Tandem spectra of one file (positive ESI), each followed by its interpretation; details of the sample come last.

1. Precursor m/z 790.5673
MZ 81.0687 INT 169
MZ 86.0967 INT 535 "C5H12N+"
MZ 146.9817 INT 702 "C2H5NaO4P+"
MZ 164.0078 INT 105 "C2H8NNaO4P+"
MZ 184.0727 INT 322
MZ 186.0767 INT 77
MZ 283.9961 INT 106
MZ 305.2827 INT 94
MZ 478.3248 INT 118 "C22H50NNaO6P+"
MZ 479.3279 INT 53
MZ 504.3468 INT 99
MZ 577.5165 INT 52
MZ 578.5248 INT 57
MZ 585.5230 INT 54
MZ 607.5020 INT 273 "C39H68NaO3+ (loss of C5H14NO4P)"
MZ 608.4993 INT 71
MZ 627.5369 INT 79
MZ 650.3989 INT 52
MZ 702.0012 INT 173
MZ 731.4989 INT 2510 "C41H73NaO7P+ (loss of C3H9N)"
MZ 732.4971 INT 166
MZ 747.4805 INT 138
MZ 782.5418 INT 101
MZ 782.5766 INT 70
MZ 783.5575 INT 90
MZ 785.3624 INT 53
MZ 788.5023 INT 69
MZ 790.5688 INT 10000 "C44H82NNaO7P+ precursor"
Which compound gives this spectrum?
C44H82NNaO7P+; most likely C44H82NO7P as [M+Na]+. No structure assigned. Class: Glycerophospholipids. (p = 0.73).

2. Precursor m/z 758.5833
MZ 184.0729 INT 10000 "C5H15NO4P+"
MZ 185.0737 INT 1011
Identity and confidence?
Probably SM 36:4;O3, C41H77N2O7P, as [M+NH4]+. (p = 0.72).

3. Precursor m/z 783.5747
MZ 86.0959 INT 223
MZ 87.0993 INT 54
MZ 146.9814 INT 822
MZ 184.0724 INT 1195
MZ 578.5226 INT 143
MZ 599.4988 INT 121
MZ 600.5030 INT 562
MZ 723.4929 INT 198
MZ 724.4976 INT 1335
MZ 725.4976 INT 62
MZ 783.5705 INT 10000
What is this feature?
Mass differences fit C3H9N to 724.4976. Small ions: 86.0959 C5H12N+. No formula scored well. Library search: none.

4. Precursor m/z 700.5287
MZ 44.0501 INT 518 "C2H6N+"
MZ 81.0697 INT 255
MZ 109.1014 INT 263
MZ 279.2683 INT 311
MZ 337.2729 INT 10000 "C21H37O3+"
MZ 338.2757 INT 461
MZ 364.2603 INT 3345 "C18H39NO4P+"
MZ 365.2610 INT 260
MZ 460.2802 INT 280
MZ 559.5067 INT 1036 "C37H67O3+ (loss of C2H8NO4P)"
MZ 700.5255 INT 680 "C39H75NO7P+ precursor"
Identity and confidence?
Tentatively the lipid PE O-34:3 (C39H74NO7P, [M+H]+). (p = 0.57).

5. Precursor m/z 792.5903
MZ 184.0729 INT 10000 "C5H15NO4P+"
MZ 792.5909 INT 8916 "C46H83NO7P+ precursor"
What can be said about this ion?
Probably PC O-38:6, C46H82NO7P, as [M+H]+. (p = 0.83).

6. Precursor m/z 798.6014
MZ 86.0956 INT 246
MZ 184.0729 INT 10000 "C5H15NO4P+"
MZ 185.0748 INT 240
MZ 798.5989 INT 8711 "C45H85NO8P+ precursor"
Best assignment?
Tentative composition C45H85NO8P+.

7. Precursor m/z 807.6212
MZ 86.0971 INT 319
MZ 184.0726 INT 10000 "C5H15NO4P+"
MZ 624.5033 INT 309
MZ 748.4954 INT 513
MZ 807.6306 INT 1802
Annotation?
Probably PS O-37:1, C43H84NO9P, as [M+NH4]+. (p = 0.81).

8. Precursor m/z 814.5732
MZ 57.0322 INT 103
MZ 67.0535 INT 77
MZ 71.0738 INT 235
MZ 71.0846 INT 598 "C5H11+"
MZ 83.0859 INT 88 "C6H11+"
MZ 86.0958 INT 306 "C5H12N+"
MZ 87.0995 INT 115
MZ 146.9826 INT 251
MZ 164.0090 INT 62
MZ 184.0741 INT 674
MZ 185.0769 INT 157
MZ 186.0783 INT 144
MZ 463.3258 INT 95
MZ 589.5135 INT 76
MZ 595.2932 INT 50
MZ 609.5241 INT 246 "C41H69O3+"
MZ 629.5342 INT 68
MZ 631.5068 INT 358
MZ 632.5873 INT 71
MZ 651.5373 INT 57
MZ 667.9312 INT 114
MZ 755.4152 INT 59
MZ 755.4971 INT 1993 "C43H73NaO7P+ (loss of C3H9N)"
MZ 756.5023 INT 435
MZ 774.4961 INT 54
MZ 793.5729 INT 75
MZ 794.5660 INT 137
MZ 795.5681 INT 131
MZ 814.5718 INT 10000 "C46H82NNaO7P+ precursor"
Identity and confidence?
Tentatively the lipid PC O-38:6 (C46H82NO7P, [M+Na]+). (p = 0.58).

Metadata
Source: Homo sapiens
Instrument: 6545 Q-TOF LC/MS
Study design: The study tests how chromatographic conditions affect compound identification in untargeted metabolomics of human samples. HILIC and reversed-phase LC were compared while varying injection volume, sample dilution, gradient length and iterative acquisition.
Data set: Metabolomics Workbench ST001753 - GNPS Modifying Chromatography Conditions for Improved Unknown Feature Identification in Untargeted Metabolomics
Tags: GNPS
